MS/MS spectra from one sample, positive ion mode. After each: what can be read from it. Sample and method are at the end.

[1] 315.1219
top: 133.0648 [C9H9O+]. mid: 105.0699 [C8H9+], 107.0492 [C7H7O+], 123.0441 [C7H7O2+], 134.0681, 145.0649 [C10H9O+], 149.0597 [C9H9O2+], 165.0547 [C9H9O3+], 269.1897, 279.1010 [C18H15O3+ (loss of 2 H2O)], 297.1114 [C18H17O4+ (loss of H2O)], 315.1245 [C18H19O5+ (precursor)]. low: 251.1826, 298.1149.
[M+H]+ of C18H18O5; a weak lead is 6-Hydroxyenterolactone, O=C1OCC(Cc2cccc(O)c2)C1Cc1cc(O)ccc1O or something close to it. Class: Furanoid lignans. Retention time: 184 s.
Candidates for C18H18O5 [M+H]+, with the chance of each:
5-Hydroxyenterolactone, O=C1OCC(Cc2cccc(O)c2)C1Cc1cc(O)cc(O)c1: 0.26
4'-Hydroxyenterolactone, O=C1OCC(Cc2ccc(O)c(O)c2)C1Cc1cccc(O)c1: 0.10
4-Hydroxyenterolactone, O=C1OCC(Cc2cccc(O)c2)C1Cc1ccc(O)c(O)c1: 0.08
6'-Hydroxyenterolactone, O=C1OCC(Cc2cc(O)ccc2O)C1Cc1cccc(O)c1: 0.04
6-Hydroxyenterolactone, O=C1OCC(Cc2cccc(O)c2)C1Cc1cc(O)ccc1O: 0.04
not listed: 0.48

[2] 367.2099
top: 367.2093 [C20H31O6+ (precursor)]. high: 180.1020, 285.1458. mid: 95.0855 [C7H11+], 109.1013 [C8H13+], 145.1013 [C11H13+], 267.1739 [C19H23O+], 269.1895 [C19H25O+ (loss of CH6O5)], 285.1843 [C19H25O2+ (loss of CH6O4)], 291.1580 [C17H23O4+ (loss of C3H8O2)], 303.1954 [C19H27O3+ (loss of CH2O2 + H2O)], 321.0312, 331.1899 [C20H27O4+ (loss of 2 H2O)], 349.2005 [C20H29O5+ (loss of H2O)].
Tentative composition C20H31O6+. A better scan would help confirm this. Retention time: 185 s.

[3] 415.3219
top: 81.0701 [C6H9+], 109.1012 [C8H13+], 397.3116 [C27H41O2+ (loss of H2O)], 415.3235 [C27H43O3+ (precursor)]. high: 95.0856 [C7H11+], 99.0806 [C6H11O+], 107.0857 [C8H11+], 145.1012 [C11H13+], 147.1167 [C11H15+], 159.1170 [C12H15+], 269.1900 [C19H25O+], 271.2044 [C19H27O+], 315.1955 [C20H27O3+], 379.3009 [C27H39O+ (loss of 2 H2O)].
Tentative composition C27H43O3+. A better scan would help confirm this. Retention time: 185 s.

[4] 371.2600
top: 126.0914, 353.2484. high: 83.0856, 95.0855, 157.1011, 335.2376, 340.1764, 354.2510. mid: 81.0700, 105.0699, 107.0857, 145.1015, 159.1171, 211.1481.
Precursor loses H2O to 353.2484, 2 H2O to 335.2376. Small ions: 159.1171 C12H15+, 157.1011 C12H13+, 145.1015 C11H13+, 107.0857 C8H11+, 105.0699 C8H9+, 95.0855 C7H11+, 83.0856 C6H11+, 81.0700 C6H9+. Formula: undetermined. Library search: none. Retention time: 186 s.

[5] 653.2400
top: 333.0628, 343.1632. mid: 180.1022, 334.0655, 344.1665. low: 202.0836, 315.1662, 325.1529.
Ranked ion formulas (unconfirmed): C26H41N2O17+ 0.15. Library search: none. Retention time: 187 s.

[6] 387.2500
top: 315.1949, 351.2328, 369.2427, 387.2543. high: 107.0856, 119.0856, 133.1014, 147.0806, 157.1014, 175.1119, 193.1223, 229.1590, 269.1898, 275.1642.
Small ions: 157.1014 C12H13+, 133.1014 C10H13+, 119.0856 C9H11+, 107.0856 C8H11+. Formula: undetermined. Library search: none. Retention time: 188 s.

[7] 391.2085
top: 149.0235 [C8H5O3+], 391.2100 [C20H32NaO6+ (precursor)]. mid: 57.0705 [C4H9+], 71.0859 [C5H11+], 81.0700 [C6H9+], 95.0855 [C7H11+], 107.0857 [C8H11+], 119.0856 [C9H11+], 145.1014 [C11H13+], 150.0264, 167.0337 [C8H7O4+], 251.1798 [C19H23+], 259.0848, 373.1988 [C20H30NaO5+ (loss of H2O)].
Tentative composition C20H32NaO6+. Retention time: 190 s.

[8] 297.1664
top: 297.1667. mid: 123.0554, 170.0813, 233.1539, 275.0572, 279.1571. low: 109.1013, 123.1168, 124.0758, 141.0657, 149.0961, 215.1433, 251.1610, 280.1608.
Tentative composition C14H26NaO5+. A better scan would help confirm this. Retention time: 191 s.

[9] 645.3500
top: 377.1711 [C19H25N2O6+]. high: 502.2547 [C26H36N3O7+]. mid: 83.0856 [C6H11+], 126.0914 [C7H12NO+], 180.1020 [C10H14NO2+], 292.1175 [C15H18NO5+], 301.1548 [C17H21N2O3+], 359.1606 [C19H23N2O5+], 378.1739, 466.2331 [C26H32N3O5+], 484.2449 [C26H34N3O6+], 503.2597. low: 299.1394 [C17H19N2O3+], 363.1557 [C18H23N2O6+].
Likely formula C33H48N4O9 ([M+H]+, ion C33H49N4O9+). Retention time: 191 s.

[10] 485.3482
top: 395.2948 [C27H39O2+ (loss of H10O5)], 413.3058 [C27H41O3+ (loss of H8O4)]. high: 81.0701 [C6H9+], 95.0857 [C7H11+], 107.0857 [C8H11+], 109.1012 [C8H13+], 159.1173 [C12H15+], 180.1019, 251.1793 [C19H23+], 359.1602, 377.2843, 396.2983, 414.3096, 431.3163 [C27H43O4+ (loss of 3 H2O)].
Tentative composition C27H49O7+. Retention time: 192 s.

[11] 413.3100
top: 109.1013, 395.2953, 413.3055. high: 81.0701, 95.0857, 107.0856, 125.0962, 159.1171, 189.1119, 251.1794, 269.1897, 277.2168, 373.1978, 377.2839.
Small ions: 159.1171 C12H15+, 109.1013 C8H13+, 107.0856 C8H11+, 95.0857 C7H11+, 81.0701 C6H9+. Formula: undetermined. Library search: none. Retention time: 193 s.

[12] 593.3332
top: 344.1731 [C19H24N2O4+•], 345.1805 [C19H25N2O4+], 593.3338 [C33H45N4O6+ (precursor)]. high: 343.1656 [C19H23N2O4+], 468.2494 [C26H34N3O5+]. mid: 166.0865 [C9H12NO2+], 180.1020 [C10H14NO2+], 215.1797 [C16H23+], 261.1849 [C17H25O2+], 285.1595 [C17H21N2O2+], 297.1667, 346.1844, 469.2538, 470.2645 [C26H36N3O5+].
Likely formula C33H44N4O6 ([M+H]+, ion C33H45N4O6+). Class: Tetrapyrroles and derivatives. Retention time: 194 s.
Candidates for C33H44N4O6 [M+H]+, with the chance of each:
CCC1=C(C)C(=O)NC1CC1=NC(=Cc2[nH]c(CC3NC(=O)C(CC)C3C)c(C)c2CCC(=O)O)C(CCC(=O)O)=C1C (in silico): 0.12
CCC=C(C)C(Cc1[nH]c(C=C2N=C(CC3NC(=O)C(C)=C3CC)C(C)=C2CCC(=O)O)c(CCC(=O)O)c1C)NC=O: 0.04
not listed: 0.84

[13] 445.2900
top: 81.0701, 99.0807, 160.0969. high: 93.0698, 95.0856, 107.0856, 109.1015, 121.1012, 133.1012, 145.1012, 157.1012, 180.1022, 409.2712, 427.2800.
Precursor loses H2O to 427.2800, 2 H2O to 409.2712. Ranked ion formulas (unconfirmed): C22H41N2O7+ 0.57. If right, neutral C22H40N2O7, [M+H]+. Assuming C22H41N2O7+: main product ions: 427.2800 C22H39N2O6+, 409.2712 C22H37N2O5+, 180.1022 C10H14NO2+, 160.0969 C7H14NO3+, 157.1012 C12H13+, 145.1012 C11H13+, 133.1012 C10H13+, 121.1012 C9H13+, 109.1015 C8H13+, 107.0856 C8H11+, 99.0807 C6H11O+, 95.0856 C7H11+, 93.0698 C7H9+, 81.0701 C6H9+. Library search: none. Retention time: 196 s.

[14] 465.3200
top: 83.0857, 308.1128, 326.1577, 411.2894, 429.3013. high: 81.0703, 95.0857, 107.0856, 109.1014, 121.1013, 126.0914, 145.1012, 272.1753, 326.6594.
Precursor loses 2 H2O to 429.3013, 3 H2O to 411.2894. Small ions: 145.1012 C11H13+, 121.1013 C9H13+, 109.1014 C8H13+, 107.0856 C8H11+, 95.0857 C7H11+, 83.0857 C6H11+, 81.0703 C6H9+. Formula: undetermined. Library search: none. Retention time: 196 s.

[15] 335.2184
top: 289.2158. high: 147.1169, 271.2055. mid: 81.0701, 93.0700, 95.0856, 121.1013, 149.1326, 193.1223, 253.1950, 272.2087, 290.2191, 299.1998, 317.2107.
Small ions: 149.1326 C11H17+, 121.1013 C9H13+, 95.0856 C7H11+, 93.0700 C7H9+, 81.0701 C6H9+. Formula: undetermined. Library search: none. Retention time: 199 s.

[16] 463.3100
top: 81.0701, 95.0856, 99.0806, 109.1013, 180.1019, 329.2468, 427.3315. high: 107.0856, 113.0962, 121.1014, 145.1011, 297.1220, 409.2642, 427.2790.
Precursor loses HCl to 427.3315. Small ions: 145.1011 C11H13+, 121.1014 C9H13+, 109.1013 C8H13+, 107.0856 C8H11+, 95.0856 C7H11+, 81.0701 C6H9+. Formula: undetermined. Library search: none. Retention time: 199 s.

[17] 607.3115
top: 180.1020 [C10H14NO2+]. high: 303.1699 [C17H23N2O3+]. mid: 124.0756 [C7H10NO+], 132.0809 [C9H10N+], 134.0964 [C9H12N+], 181.1058, 251.1544 [C17H19N2+], 252.1607 [C14H22NO3+], 257.1648 [C16H21N2O+], 297.1235 [C17H17N2O3+], 301.1530, 304.1730, 420.2280 [C25H30N3O3+], 464.2177 [C26H30N3O5+].
Likely formula C33H42N4O7 ([M+H]+, ion C33H43N4O7+). Class: Tetrapyrroles and derivatives. Retention time: 200 s.

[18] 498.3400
top: 409.2736 [C27H37O3+ (loss of H11NO4)], 427.2837 [C27H39O4+ (loss of H9NO3)]. high: 108.0480, 445.2944 [C27H41O5+ (loss of 2 H2O + NH3)]. mid: 81.0702 [C6H9+], 95.0857 [C7H11+], 107.0856 [C8H11+], 109.1015 [C8H13+], 121.1010 [C9H13+], 145.1014 [C11H13+], 180.1019 [C10H14NO2+], 297.2204, 391.2628, 428.2865.
Tentative composition C27H48NO7+. A better scan would help confirm this. Retention time: 200 s.

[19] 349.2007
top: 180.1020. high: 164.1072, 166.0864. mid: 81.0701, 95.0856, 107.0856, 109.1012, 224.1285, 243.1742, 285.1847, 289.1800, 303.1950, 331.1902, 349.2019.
Tentative composition C20H29O5+. Much of the strong signal is not assigned to this ion. Retention time: 201 s.

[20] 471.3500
top: 107.0856 [C8H11+], 109.1013 [C8H13+], 180.1019, 383.2950 [C26H39O2+ (loss of C4H8O2)], 401.3081 [C26H41O3+ (loss of C4H6O)]. high: 81.0700 [C6H9+], 93.0702 [C7H9+], 95.0857 [C7H11+], 119.0858 [C9H11+], 121.1012 [C9H13+], 145.1013 [C11H13+], 147.1168 [C11H15+], 159.1172 [C12H15+], 345.1449.
Tentative composition C30H47O4+. Another ion of the same compound would help confirm this. Retention time: 201 s.

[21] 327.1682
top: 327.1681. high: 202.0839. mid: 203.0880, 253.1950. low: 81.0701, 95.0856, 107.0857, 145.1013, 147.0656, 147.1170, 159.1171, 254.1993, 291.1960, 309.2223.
Small ions: 159.1171 C12H15+, 147.1170 C11H15+, 145.1013 C11H13+, 107.0857 C8H11+, 95.0856 C7H11+, 81.0701 C6H9+. Formula: undetermined. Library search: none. Retention time: 202 s.

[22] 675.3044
top: 180.1019 [C10H14NO2+]. high: 383.1272. mid: 181.1053, 384.1303, 470.2649. low: 122.0600, 126.0913, 166.0863, 179.0942, 204.0328, 305.1854, 345.1806, 471.2685.
Tentative composition C34H44N4NaO9+. Another ion of the same compound would help confirm this. Retention time: 203 s.

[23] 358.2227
top: 340.2119 [C18H30NO5+ (loss of H2O)], 358.2214 [C18H32NO6+ (precursor)]. high: 128.0706 [C6H10NO2+], 146.0813 [C6H12NO3+], 228.1960 [C13H26NO2+], 322.2012 [C18H28NO4+ (loss of 2 H2O)]. mid: 81.0701 [C6H9+], 95.0856 [C7H11+], 107.0856 [C8H11+], 121.1013 [C9H13+], 137.0598 [C8H9O2+], 149.1328 [C11H17+], 180.1019 [C10H14NO2+], 341.2138.
Tentative composition C18H32NO6+. A better scan would help confirm this. Retention time: 203 s.

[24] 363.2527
top: 201.0910, 253.1951 [C19H25+], 283.1691 [C19H23O2+ (loss of C3H12O2)], 299.2361 [C21H31O+ (loss of CH2O2 + H2O)], 327.2317 [C22H31O2+ (loss of 2 H2O)], 329.1744, 347.1856. high: 57.0704 [C4H9+], 95.0856 [C7H11+], 107.0854 [C8H11+], 121.1012 [C9H13+], 126.0219, 159.1170 [C12H15+], 271.2053 [C19H27O+ (loss of C3H8O3)].
Likely formula C22H34O4 ([M+H]+, ion C22H35O4+). Class: Steroids and steroid derivatives. Retention time: 204 s.
Candidates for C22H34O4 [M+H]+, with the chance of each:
CC(C(=O)O)C1CCC2C3CCC4CC(O)CCC4(C)C3C(=O)CC12C: 0.20
CC1CCC2C3CCC(C(C)C(=O)O)C3(C)CC(=O)C23CCCC(C1)O3: 0.07
CC1C(=O)OC2CC3C4CCC5CC(O)C(O)CC5(C)C4CCC3(C)C21: 0.06
not listed: 0.67

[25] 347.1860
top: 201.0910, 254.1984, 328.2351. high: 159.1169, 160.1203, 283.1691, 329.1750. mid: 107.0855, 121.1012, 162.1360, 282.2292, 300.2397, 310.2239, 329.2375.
Likely formula C20H26O5 ([M+H]+, ion C20H27O5+). Retention time: 205 s.

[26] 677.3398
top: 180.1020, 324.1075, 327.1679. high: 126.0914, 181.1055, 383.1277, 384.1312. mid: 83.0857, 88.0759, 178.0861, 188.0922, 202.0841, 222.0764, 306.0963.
Small ions: 88.0759 C4H10NO+, 83.0857 C6H11+. Formula: undetermined. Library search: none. Retention time: 205 s.

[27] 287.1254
top: 287.1250 [C15H20NaO4+ (precursor)]. mid: 81.0701 [C6H9+], 217.1230 [C14H17O2+ (loss of CH3NaO2)], 233.1175 [C14H17O3+ (loss of CH3NaO)], 235.1335 [C14H19O3+ (loss of CHNaO)]. low: 95.0856 [C7H11+], 105.0698 [C8H9+], 121.1011 [C9H13+], 133.1010 [C10H13+], 145.1014 [C11H13+], 171.1167 [C13H15+], 189.1269 [C13H17O+ (loss of C2H3NaO3)], 191.1065 [C12H15O2+ (loss of C3H5NaO2)], 241.1951.
Likely formula C15H20O4 ([M+Na]+, ion C15H20NaO4+). Retention time: 206 s.

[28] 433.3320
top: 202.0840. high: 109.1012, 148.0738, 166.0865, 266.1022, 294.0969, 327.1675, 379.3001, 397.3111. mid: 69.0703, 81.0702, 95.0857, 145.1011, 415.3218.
Ion formula C27H45O4+; adduct and structure open. A better scan would help confirm this. Retention time: 207 s.

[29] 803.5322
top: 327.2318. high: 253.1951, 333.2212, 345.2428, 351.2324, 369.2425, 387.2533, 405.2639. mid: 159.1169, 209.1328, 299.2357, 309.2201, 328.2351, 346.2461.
Small ions: 159.1169 C12H15+. Formula: undetermined. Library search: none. Retention time: 207 s.

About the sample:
Source: Rattus norvegicus
Acquired on: Q Exactive
Preparation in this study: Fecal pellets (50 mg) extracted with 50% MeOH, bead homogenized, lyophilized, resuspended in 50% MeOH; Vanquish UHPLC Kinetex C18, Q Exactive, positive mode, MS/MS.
This injection: material: feces
Study: ONR RatStudy
Tags: Sleep Deprivation
